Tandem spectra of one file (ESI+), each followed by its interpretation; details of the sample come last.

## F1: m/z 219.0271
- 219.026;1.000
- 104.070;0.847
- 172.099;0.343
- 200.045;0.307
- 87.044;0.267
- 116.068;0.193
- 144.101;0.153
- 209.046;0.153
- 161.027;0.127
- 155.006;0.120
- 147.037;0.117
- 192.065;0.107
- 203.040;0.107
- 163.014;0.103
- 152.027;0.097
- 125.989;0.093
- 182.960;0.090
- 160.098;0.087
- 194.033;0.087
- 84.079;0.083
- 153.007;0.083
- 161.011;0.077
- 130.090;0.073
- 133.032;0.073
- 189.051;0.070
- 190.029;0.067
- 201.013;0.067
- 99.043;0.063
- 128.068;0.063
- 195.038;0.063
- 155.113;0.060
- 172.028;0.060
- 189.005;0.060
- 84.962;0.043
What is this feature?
Formula: undetermined. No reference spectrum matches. Retention time: 0.3 min.

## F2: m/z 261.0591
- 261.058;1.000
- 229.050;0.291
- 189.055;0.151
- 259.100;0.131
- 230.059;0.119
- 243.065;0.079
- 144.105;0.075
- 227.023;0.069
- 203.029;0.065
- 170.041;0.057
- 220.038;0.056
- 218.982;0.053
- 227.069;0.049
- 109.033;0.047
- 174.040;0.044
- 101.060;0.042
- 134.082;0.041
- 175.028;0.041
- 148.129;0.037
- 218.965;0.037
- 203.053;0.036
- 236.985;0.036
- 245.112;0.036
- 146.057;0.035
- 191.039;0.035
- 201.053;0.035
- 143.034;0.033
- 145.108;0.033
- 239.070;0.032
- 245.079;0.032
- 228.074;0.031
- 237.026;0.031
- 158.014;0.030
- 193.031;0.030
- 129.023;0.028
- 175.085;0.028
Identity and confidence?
Best ion formula, uncertain: C8H14NaO8+. This ion alone may not settle the call. Retention time: 0.3 min.

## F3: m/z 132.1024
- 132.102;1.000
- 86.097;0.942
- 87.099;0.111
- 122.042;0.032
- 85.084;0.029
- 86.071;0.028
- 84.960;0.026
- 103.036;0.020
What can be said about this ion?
Tentatively Leucine, CC(C)CC(N)C(=O)O or a related isomer (C6H13NO2, [M+H]+). Class: Carboxylic acids and derivatives. Confidence 0.61. Retention time: 0.3 min.
Assigned peaks: 86.097 = C5H12N+ (loss of CH2O2) | 132.102 = C6H14NO2+ precursor
Candidates for C6H13NO2 [M+H]+, with the chance of each: Leucine, CC(C)CC(N)C(=O)O: 0.61 | Isoleucine, CCC(C)C(N)C(=O)O: 0.07 | something else: 0.32

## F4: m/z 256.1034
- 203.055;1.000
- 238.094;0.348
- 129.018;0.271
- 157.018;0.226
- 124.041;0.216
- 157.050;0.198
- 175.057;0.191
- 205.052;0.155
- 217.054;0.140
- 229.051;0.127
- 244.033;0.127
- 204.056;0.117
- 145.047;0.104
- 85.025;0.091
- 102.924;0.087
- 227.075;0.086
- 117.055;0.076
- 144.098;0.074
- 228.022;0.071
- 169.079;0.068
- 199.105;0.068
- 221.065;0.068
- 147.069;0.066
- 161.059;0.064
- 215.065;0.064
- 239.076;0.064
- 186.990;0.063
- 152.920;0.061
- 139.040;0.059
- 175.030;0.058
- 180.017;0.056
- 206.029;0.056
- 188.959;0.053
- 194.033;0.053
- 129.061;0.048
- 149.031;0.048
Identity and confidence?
Ion formula C8H18NO8+; adduct and structure open. This scan alone may not settle the call. Confidence 0.91. Retention time: 0.3 min.
Assigned peaks: 117.055 = C5H9O3+ (loss of C3H9NO5) | 129.018 = C5H5O4+ (loss of C3H13NO4) | 139.040 = C7H7O3+ (loss of CH11NO5) | 157.050 = C7H9O4+ (loss of CH9NO4) | 203.055 = C8H11O6+ (loss of 2 H2O + NH3) | 221.065 = C8H13O7+ (loss of H2O + NH3) | 227.075 = C7H15O8+ (loss of CH3N) | 238.094 = C8H16NO7+ (loss of H2O) | 239.076 = C8H15O8+ (loss of NH3)

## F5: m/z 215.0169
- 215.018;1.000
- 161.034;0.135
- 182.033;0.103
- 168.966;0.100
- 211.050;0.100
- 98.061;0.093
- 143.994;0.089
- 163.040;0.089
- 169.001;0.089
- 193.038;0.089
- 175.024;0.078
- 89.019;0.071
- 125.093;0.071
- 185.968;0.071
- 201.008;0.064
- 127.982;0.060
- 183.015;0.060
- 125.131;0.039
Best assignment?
Best ion formula, uncertain: C6H8NaO7+. This ion alone may not settle the call. Retention time: 0.4 min.

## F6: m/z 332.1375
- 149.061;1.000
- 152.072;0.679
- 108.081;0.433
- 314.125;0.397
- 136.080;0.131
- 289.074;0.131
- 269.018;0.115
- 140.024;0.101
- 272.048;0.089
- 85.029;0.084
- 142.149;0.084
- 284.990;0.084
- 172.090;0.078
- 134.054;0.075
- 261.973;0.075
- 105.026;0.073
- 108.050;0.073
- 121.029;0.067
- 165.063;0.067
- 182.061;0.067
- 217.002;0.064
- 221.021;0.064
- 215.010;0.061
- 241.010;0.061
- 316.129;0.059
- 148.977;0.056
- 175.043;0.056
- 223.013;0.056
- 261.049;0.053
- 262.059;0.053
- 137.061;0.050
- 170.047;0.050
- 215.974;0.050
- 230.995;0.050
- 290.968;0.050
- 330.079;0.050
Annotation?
Losses from the precursor: H2O to 314.125, C6H12O6 to 152.072. By mass alone: 108.081 C7H10N+, 85.029 C4H5O2+. Formula: undetermined. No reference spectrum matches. Retention time: 0.4 min.

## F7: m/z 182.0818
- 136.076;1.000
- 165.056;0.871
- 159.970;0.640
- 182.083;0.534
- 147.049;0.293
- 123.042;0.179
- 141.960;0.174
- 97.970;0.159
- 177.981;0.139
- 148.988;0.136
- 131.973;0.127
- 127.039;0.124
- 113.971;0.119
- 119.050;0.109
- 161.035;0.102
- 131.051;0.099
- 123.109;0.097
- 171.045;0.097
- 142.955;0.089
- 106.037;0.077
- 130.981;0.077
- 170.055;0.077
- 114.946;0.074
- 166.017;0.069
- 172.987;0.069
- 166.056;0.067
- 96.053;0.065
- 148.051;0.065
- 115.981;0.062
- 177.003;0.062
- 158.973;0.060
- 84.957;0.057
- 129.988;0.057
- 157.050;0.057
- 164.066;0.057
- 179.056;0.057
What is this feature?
Losses from the precursor: NH3 to 165.056, CH2O2 to 136.076. Formula: undetermined. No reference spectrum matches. Retention time: 0.4 min.

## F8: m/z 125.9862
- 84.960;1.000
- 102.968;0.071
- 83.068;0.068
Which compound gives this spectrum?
Likely calcium adduct ion: CaC3H4NO2+. This scan alone may not settle the call. Confidence 0.86. Retention time: 0.5 min.

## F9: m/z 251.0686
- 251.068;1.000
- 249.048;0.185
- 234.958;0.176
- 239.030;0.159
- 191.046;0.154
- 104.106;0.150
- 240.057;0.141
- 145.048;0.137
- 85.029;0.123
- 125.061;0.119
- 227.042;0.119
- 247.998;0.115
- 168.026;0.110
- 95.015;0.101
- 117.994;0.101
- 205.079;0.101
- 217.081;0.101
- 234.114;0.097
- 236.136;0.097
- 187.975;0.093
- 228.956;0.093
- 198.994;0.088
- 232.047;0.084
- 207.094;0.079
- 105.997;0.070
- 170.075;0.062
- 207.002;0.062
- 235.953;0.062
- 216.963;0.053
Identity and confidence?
Ion formula C14H12NaO3+; adduct and structure open. This ion alone may not settle the call. Much of the strong signal is not assigned to this ion. Retention time: 0.5 min.

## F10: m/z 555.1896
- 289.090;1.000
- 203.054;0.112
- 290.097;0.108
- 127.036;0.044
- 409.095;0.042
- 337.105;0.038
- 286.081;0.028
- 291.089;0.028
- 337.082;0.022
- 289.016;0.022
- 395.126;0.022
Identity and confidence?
Best ion formula, uncertain: C20H36NaO16+. Confidence 0.78. Retention time: 0.5 min.
Assigned peaks: 127.036 = C4H8NaO3+ | 203.054 = C8H11O6+ | 409.095 = C13H22NaO13+ (loss of C7H14O3)

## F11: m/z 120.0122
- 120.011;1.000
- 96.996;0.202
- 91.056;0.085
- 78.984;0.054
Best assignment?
Likely calcium adduct ion: CaC5H6N+. Confidence 0.65. Retention time: 0.5 min.

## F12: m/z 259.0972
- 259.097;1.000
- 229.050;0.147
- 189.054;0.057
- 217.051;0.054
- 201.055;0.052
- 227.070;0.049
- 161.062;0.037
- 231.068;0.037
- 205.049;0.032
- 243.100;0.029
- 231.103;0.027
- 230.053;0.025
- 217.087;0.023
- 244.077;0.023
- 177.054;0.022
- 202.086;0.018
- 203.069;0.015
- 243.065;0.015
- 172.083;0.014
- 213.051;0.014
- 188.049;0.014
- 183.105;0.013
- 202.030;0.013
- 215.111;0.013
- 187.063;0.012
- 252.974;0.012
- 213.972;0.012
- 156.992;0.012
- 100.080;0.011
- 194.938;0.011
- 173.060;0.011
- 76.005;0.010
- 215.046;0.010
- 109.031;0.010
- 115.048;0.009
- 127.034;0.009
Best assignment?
Likely formula C15H14O4 ([M+H]+, ion C15H15O4+). Confidence 0.86. Retention time: 0.6 min.
Assigned peaks: 173.060 = C11H9O2+ (loss of C4H6O2) | 177.054 = C10H9O3+ (loss of C5H6O) | 189.054 = C11H9O3+ (loss of C4H6O) | 201.055 = C12H9O3+ (loss of C3H6O) | 203.069 = C12H11O3+ (loss of C3H4O) | 205.049 = C11H9O4+ (loss of C4H6) | 217.051 = C12H9O4+ (loss of C3H6) | 217.087 = C13H13O3+ (loss of C2H2O) | 227.070 = C14H11O3+ (loss of CH4O) | 229.050 = C13H9O4+ (loss of C2H6) | 231.103 = C14H15O3+ (loss of CO) | 243.065 = C14H11O4+ (loss of CH4) | 259.097 = C15H15O4+ precursor
Candidates for C15H14O4 [M+H]+, with the chance of each: Xanthoxyletin, COc1c2c(cc3oc(=O)ccc13)OC(C)(C)C=C2: 0.24 | 5-Methoxyseselin, COc1cc2c(c3oc(=O)ccc13)C=CC(C)(C)O2: 0.07 | something else: 0.69

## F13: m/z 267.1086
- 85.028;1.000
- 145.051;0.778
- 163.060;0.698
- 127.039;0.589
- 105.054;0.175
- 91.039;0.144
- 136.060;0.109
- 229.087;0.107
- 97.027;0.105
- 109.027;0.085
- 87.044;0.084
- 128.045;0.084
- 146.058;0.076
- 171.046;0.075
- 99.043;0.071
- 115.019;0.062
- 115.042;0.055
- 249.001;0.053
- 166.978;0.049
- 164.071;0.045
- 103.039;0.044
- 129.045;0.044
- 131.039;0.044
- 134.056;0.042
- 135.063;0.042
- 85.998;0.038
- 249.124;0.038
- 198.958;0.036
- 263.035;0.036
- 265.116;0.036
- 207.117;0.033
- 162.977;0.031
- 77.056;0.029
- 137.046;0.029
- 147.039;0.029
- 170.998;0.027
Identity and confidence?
Best ion formula, uncertain: C10H19O8+. Confidence 0.57. Retention time: 0.6 min.
Assigned peaks: 85.028 = C4H5O2+ (loss of C6H14O6) | 87.044 = C4H7O2+ (loss of C6H12O6) | 91.039 = C3H7O3+ (loss of C7H12O5) | 97.027 = C5H5O2+ (loss of C5H14O6) | 99.043 = C5H7O2+ (loss of C5H12O6) | 103.039 = C4H7O3+ (loss of C6H12O5) | 105.054 = C4H9O3+ (loss of C6H10O5) | 109.027 = C6H5O2+ (loss of C4H14O6) | 127.039 = C6H7O3+ (loss of C4H12O5) | 145.051 = C6H9O4+ (loss of C4H10O4) | 163.060 = C6H11O5+ (loss of C4H8O3)

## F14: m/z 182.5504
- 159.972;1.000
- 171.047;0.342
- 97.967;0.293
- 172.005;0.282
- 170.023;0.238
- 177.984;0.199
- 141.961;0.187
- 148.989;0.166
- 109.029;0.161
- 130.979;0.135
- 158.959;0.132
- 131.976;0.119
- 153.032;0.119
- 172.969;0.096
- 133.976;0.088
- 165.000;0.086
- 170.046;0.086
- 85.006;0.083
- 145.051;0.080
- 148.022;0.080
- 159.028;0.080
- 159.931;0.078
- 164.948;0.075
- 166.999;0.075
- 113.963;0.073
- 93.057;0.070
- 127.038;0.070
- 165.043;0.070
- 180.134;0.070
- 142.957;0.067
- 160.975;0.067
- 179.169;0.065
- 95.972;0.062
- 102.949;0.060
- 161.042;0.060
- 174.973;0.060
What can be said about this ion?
Reads as inorganic or metal-containing ion. This scan alone may not settle the call. Confidence 0.78. Retention time: 0.6 min.

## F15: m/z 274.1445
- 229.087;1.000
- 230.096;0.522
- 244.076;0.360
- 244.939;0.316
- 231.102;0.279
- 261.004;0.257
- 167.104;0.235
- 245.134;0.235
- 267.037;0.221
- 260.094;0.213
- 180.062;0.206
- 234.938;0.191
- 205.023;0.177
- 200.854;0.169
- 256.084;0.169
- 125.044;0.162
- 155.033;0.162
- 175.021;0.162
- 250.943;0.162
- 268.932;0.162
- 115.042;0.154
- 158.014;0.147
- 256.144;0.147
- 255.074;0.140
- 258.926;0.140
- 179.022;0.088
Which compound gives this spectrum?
Best ion formula, uncertain: C16H20NO3+. Much of the strong signal is not assigned to this ion. Retention time: 0.6 min.

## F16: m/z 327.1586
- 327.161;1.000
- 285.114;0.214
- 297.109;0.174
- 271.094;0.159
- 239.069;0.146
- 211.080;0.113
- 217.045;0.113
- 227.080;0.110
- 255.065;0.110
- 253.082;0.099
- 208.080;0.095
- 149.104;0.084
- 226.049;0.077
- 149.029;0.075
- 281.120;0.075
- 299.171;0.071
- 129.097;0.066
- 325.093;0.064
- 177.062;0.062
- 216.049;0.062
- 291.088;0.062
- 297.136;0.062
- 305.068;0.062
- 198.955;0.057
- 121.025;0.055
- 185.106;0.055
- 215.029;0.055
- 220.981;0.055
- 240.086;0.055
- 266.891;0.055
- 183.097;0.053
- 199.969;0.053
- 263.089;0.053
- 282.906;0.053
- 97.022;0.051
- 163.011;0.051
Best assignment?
Ion formula C20H23O4+; adduct and structure open. Retention time: 0.6 min.

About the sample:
Sample origin: Citrus sinensis
Acquired on: maXis 4G
Preparation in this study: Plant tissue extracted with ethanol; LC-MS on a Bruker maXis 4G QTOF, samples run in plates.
Material: Leaf
Hlb disease rating: 3
Strain: Hamlin
Genotype: rootstock: Swingle
Data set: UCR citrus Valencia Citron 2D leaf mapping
